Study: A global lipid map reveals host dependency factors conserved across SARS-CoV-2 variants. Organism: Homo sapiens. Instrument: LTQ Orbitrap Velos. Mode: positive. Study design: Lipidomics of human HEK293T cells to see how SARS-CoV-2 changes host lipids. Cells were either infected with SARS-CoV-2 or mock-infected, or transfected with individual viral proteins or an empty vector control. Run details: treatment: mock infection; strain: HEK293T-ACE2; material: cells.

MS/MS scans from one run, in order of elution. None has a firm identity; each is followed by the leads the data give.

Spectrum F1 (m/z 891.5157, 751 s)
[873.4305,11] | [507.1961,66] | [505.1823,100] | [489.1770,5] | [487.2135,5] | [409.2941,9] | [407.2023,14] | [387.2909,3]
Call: Best ion formula, uncertain: C50H77NaO10P+. A better scan would help confirm this.

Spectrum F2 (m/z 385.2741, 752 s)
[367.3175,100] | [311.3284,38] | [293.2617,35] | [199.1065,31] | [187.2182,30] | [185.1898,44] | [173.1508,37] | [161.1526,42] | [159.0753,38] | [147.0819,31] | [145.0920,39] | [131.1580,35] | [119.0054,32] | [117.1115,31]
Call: Best ion formula, uncertain: C25H37O3+. Much of the strong signal is not assigned to this ion.

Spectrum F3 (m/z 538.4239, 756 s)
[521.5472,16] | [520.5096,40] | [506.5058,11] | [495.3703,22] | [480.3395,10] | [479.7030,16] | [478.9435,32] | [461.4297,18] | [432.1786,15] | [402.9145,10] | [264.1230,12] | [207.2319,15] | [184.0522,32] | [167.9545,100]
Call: The ion is C28H61NO6P+. A better scan would help confirm this. Much of the strong signal is not assigned to this ion.
